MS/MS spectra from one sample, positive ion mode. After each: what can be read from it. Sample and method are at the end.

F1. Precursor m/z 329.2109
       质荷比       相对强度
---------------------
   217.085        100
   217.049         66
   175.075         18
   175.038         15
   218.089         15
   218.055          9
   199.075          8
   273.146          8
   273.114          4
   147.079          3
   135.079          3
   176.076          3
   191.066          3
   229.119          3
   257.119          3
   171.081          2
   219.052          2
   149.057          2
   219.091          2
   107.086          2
Ion C21H29O3+, likely [M+H]+ of C21H28O3; structure open. (p = 0.80). Elutes at 8.2 min.
Fragment ions: 273.146: C17H21O3+; 217.085: C13H13O3+; 199.075: C13H11O2+; 175.075: C11H11O2+; 175.038: C10H7O3+

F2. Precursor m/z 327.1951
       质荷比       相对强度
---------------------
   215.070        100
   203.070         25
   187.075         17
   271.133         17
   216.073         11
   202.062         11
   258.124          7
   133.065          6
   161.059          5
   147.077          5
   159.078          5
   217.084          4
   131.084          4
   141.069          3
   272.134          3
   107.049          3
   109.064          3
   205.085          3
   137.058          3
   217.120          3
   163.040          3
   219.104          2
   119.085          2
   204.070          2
Ion C21H27O3+, likely [M+H]+ of C21H26O3; structure open. (p = 0.86). Elutes at 8.4 min.
Fragment ions: 271.133: C17H19O3+; 217.084: C13H13O3+; 215.070: C13H11O3+; 203.070: C12H11O3+; 187.075: C12H11O2+; 161.059: C10H9O2+; 159.078: C11H11O+; 133.065: C9H9O+; 131.084: C10H11+

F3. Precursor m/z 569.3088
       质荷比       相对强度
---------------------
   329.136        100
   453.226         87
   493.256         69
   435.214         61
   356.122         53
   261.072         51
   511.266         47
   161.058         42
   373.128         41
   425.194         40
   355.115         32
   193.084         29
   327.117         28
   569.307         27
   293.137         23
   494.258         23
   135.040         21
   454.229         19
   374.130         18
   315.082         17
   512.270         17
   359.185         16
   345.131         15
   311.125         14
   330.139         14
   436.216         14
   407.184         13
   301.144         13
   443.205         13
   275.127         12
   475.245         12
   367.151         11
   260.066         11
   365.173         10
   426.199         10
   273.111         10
Candidate ion formulas, none certain: C31H46NaO8+ (score 0.14, explains 100%). Elutes at 8.2 min.

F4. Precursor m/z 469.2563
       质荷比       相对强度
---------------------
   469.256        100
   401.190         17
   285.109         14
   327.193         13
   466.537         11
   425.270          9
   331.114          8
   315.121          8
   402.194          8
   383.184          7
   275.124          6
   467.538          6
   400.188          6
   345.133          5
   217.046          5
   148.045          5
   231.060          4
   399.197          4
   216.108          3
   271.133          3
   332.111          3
Ion C26H38NaO6+, likely [M+Na]+ of C26H38O6; structure open. Another ion of the same compound would help confirm this. (p = 0.76). Elutes at 8.3 min.
Fragment ions: 469.256: C26H38NaO6+ precursor; 401.190: C21H30NaO6+; 275.124: C14H20NaO4+; 271.133: C17H19O3+; 231.060: C11H12NaO4+; 217.046: C10H10NaO4+

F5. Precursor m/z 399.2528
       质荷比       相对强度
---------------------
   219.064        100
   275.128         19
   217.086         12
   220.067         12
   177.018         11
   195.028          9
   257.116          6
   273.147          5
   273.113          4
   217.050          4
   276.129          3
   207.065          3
Best ion formula, uncertain: C25H35O4+. (p = 0.71). Elutes at 8.6 min.
Fragment ions: 275.128: C16H19O4+; 273.147: C17H21O3+; 257.116: C16H17O3+; 219.064: C12H11O4+; 217.086: C13H13O3+; 177.018: C9H5O4+

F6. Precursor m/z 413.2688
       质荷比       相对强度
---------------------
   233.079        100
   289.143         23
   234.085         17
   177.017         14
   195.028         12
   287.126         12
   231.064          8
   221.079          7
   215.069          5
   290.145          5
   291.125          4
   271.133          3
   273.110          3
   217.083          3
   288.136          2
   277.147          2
Best ion formula, uncertain: C26H37O4+. (p = 0.86). Elutes at 8.5 min.
Ranked candidates for C26H36O4 [M+H]+: CC(C)=CCC1=C2OC(C)(C)C=CC2(CC=C(C)C)C(=O)C(C(=O)CC(C)C)=C1O, p=0.14; CCC(C)C(=O)C1=C(O)C(CC=C(C)C)=C2OC(C)(C)C=CC2(CC=C(C)C)C1=O (in silico), p=0.04; none of these, p=0.82
Fragment ions: 289.143: C17H21O4+; 287.126: C17H19O4+; 233.079: C13H13O4+; 231.064: C13H11O4+; 221.079: C12H13O4+; 215.069: C13H11O3+; 177.017: C9H5O4+

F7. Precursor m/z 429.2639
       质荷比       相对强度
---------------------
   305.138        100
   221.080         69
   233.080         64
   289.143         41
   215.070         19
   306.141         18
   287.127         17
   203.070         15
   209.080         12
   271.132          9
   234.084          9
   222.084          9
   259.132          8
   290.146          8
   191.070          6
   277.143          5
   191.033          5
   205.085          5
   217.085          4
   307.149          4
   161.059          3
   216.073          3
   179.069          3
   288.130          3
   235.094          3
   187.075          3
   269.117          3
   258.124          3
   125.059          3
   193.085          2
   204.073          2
Ion C26H37O5+, likely [M+H]+ of C26H36O5; structure open. (p = 0.83). Elutes at 8.6 min.
Fragment ions: 305.138: C17H21O5+; 289.143: C17H21O4+; 287.127: C17H19O4+; 277.143: C16H21O4+; 271.132: C17H19O3+; 259.132: C16H19O3+; 233.080: C13H13O4+; 221.080: C12H13O4+; 215.070: C13H11O3+; 209.080: C11H13O4+; 205.085: C12H13O3+; 203.070: C12H11O3+; 191.070: C11H11O3+; 191.033: C10H7O4+

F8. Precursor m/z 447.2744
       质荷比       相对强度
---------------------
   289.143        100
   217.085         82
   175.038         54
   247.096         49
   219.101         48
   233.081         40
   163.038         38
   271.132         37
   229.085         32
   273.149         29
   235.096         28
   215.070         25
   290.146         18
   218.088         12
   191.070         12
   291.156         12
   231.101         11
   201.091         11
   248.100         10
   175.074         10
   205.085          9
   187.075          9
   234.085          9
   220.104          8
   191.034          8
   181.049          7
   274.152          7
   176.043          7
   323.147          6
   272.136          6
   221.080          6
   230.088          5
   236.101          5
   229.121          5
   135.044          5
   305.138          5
Ion C26H39O6+, likely [M+H]+ of C26H38O6; structure open. (p = 0.83). Elutes at 8.2 min.
Fragment ions: 323.147: C17H23O6+; 305.138: C17H21O5+; 291.156: C17H23O4+; 289.143: C17H21O4+; 273.149: C17H21O3+; 271.132: C17H19O3+; 247.096: C14H15O4+; 235.096: C13H15O4+; 233.081: C13H13O4+; 231.101: C14H15O3+; 229.121: C15H17O2+; 229.085: C14H13O3+; 221.080: C12H13O4+; 219.101: C13H15O3+; 217.085: C13H13O3+; 215.070: C13H11O3+; 205.085: C12H13O3+; 201.091: C13H13O2+; 191.070: C11H11O3+; 191.034: C10H7O4+; 187.075: C12H11O2+; 181.049: C9H9O4+; 175.074: C11H11O2+; 175.038: C10H7O3+; 163.038: C9H7O3+; 135.044: C8H7O2+

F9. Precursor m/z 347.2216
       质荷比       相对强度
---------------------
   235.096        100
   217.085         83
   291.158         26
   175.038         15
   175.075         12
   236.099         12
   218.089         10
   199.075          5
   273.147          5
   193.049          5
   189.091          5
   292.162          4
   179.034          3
[M+H]+ of C21H30O4; a weak lead is Deoxyhumulone, CC(C)=CCc1c(O)c(CC=C(C)C)c(O)c(C(=O)CC(C)C)c1O or something close to it. (p = 0.51). Elutes at 8.2 min.
Ranked candidates for C21H30O4 [M+H]+: Deoxyhumulone, CC(C)=CCc1c(O)c(CC=C(C)C)c(O)c(C(=O)CC(C)C)c1O, p=0.26; deoxyadlupulone, CCC(C)C(=O)c1c(O)c(CC=C(C)C)c(O)c(CC=C(C)C)c1O, p=0.13; none of these, p=0.61
Fragment ions: 291.158: C17H23O4+; 273.147: C17H21O3+; 235.096: C13H15O4+; 217.085: C13H13O3+; 193.049: C10H9O4+; 189.091: C12H13O2+; 175.075: C11H11O2+; 175.038: C10H7O3+

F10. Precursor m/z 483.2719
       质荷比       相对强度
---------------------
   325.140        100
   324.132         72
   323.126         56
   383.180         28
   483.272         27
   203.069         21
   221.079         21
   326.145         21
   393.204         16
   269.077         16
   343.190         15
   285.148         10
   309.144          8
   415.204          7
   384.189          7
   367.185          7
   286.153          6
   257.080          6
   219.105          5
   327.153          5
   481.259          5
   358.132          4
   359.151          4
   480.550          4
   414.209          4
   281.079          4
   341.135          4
Candidate ion formulas, none certain: C27H40NaO6+ (score 0.15, explains 95%). Elutes at 8.5 min.

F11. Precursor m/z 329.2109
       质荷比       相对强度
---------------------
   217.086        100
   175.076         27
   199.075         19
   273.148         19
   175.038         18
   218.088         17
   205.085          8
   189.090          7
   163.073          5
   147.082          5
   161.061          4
Ion C21H29O3+, likely [M+H]+ of C21H28O3; structure open. (p = 0.85). Elutes at 8.8 min.
Fragment ions: 273.148: C17H21O3+; 217.086: C13H13O3+; 205.085: C12H13O3+; 199.075: C13H11O2+; 189.090: C12H13O2+; 175.076: C11H11O2+; 175.038: C10H7O3+; 163.073: C10H11O2+

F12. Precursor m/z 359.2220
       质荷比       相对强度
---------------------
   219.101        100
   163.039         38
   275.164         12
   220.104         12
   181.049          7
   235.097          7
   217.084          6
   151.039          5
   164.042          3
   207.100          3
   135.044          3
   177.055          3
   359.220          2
Ion C22H31O4+, likely [M+H]+ of C22H30O4; structure open. (p = 0.86). Elutes at 8.9 min.
Fragment ions: 359.220: C22H31O4+ precursor; 275.164: C17H23O3+; 235.097: C13H15O4+; 219.101: C13H15O3+; 217.084: C13H13O3+; 181.049: C9H9O4+; 163.039: C9H7O3+; 151.039: C8H7O3+

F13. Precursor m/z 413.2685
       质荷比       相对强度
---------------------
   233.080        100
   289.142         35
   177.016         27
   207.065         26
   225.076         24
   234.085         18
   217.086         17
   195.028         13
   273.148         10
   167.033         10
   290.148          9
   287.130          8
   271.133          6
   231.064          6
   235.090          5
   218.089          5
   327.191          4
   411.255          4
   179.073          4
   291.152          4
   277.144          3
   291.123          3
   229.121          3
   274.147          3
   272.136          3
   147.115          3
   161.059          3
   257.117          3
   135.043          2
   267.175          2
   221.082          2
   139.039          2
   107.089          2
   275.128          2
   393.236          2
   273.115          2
Best ion formula, uncertain: C26H37O4+. (p = 0.86). Elutes at 8.8 min.
Ranked candidates for C26H36O4 [M+H]+: CC(C)=CCC1=C2OC(C)(C)C=CC2(CC=C(C)C)C(=O)C(C(=O)CC(C)C)=C1O, p=0.14; CCC(C)C(=O)C1=C(O)C(CC=C(C)C)=C2OC(C)(C)C=CC2(CC=C(C)C)C1=O (in silico), p=0.04; none of these, p=0.82
Fragment ions: 289.142: C17H21O4+; 273.148: C17H21O3+; 271.133: C17H19O3+; 233.080: C13H13O4+; 231.064: C13H11O4+; 217.086: C13H13O3+; 207.065: C11H11O4+; 177.016: C9H5O4+; 167.033: C8H7O4+

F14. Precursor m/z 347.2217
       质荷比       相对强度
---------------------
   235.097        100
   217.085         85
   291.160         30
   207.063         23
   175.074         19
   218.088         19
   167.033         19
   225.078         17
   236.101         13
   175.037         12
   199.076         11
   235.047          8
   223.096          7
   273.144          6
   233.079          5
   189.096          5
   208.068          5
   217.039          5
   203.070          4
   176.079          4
[M+H]+ of C21H30O4; a weak lead is Deoxyhumulone, CC(C)=CCc1c(O)c(CC=C(C)C)c(O)c(C(=O)CC(C)C)c1O or something close to it. (p = 0.51). Elutes at 8.2 min.
Ranked candidates for C21H30O4 [M+H]+: Deoxyhumulone, CC(C)=CCc1c(O)c(CC=C(C)C)c(O)c(C(=O)CC(C)C)c1O, p=0.25; deoxyadlupulone, CCC(C)C(=O)c1c(O)c(CC=C(C)C)c(O)c(CC=C(C)C)c1O, p=0.13; none of these, p=0.62
Fragment ions: 291.160: C17H23O4+; 235.097: C13H15O4+; 233.079: C13H13O4+; 223.096: C12H15O4+; 217.085: C13H13O3+; 207.063: C11H11O4+; 203.070: C12H11O3+; 175.074: C11H11O2+; 175.037: C10H7O3+; 167.033: C8H7O4+

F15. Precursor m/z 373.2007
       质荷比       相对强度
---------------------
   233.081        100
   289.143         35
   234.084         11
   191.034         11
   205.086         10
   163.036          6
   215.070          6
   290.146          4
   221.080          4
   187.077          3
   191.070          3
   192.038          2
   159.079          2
Ion C22H29O5+, likely [M+H]+ of C22H28O5; structure open. (p = 0.85). Elutes at 8.6 min.
Fragment ions: 289.143: C17H21O4+; 233.081: C13H13O4+; 221.080: C12H13O4+; 215.070: C13H11O3+; 205.086: C12H13O3+; 191.034: C10H7O4+

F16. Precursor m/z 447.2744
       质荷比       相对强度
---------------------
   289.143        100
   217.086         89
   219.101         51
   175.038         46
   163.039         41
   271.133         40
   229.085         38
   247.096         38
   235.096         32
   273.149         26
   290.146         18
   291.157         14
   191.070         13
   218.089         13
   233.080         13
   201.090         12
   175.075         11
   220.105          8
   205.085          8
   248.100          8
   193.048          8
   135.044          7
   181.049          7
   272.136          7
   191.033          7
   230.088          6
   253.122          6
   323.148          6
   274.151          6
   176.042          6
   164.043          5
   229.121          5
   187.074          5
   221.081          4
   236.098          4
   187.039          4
Ion C26H39O6+, likely [M+H]+ of C26H38O6; structure open. (p = 0.83). Elutes at 8.3 min.
Fragment ions: 323.148: C17H23O6+; 291.157: C17H23O4+; 289.143: C17H21O4+; 273.149: C17H21O3+; 271.133: C17H19O3+; 247.096: C14H15O4+; 235.096: C13H15O4+; 233.080: C13H13O4+; 229.121: C15H17O2+; 229.085: C14H13O3+; 221.081: C12H13O4+; 219.101: C13H15O3+; 217.086: C13H13O3+; 205.085: C12H13O3+; 201.090: C13H13O2+; 193.048: C10H9O4+; 191.070: C11H11O3+; 191.033: C10H7O4+; 187.074: C12H11O2+; 187.039: C11H7O3+; 181.049: C9H9O4+; 175.075: C11H11O2+; 175.038: C10H7O3+; 163.039: C9H7O3+; 135.044: C8H7O2+

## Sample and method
Source given for the study: food metagenome
Instrument: maXis
Method: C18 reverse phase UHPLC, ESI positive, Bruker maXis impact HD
Material: Grain_mixtures_zoo_foods_other_plant
Food category: food_source_plant
Setting: solid material, frozen
Extract: ethanol-water (19:1)
Title: GFOP - Food - Beverage - Data set 1
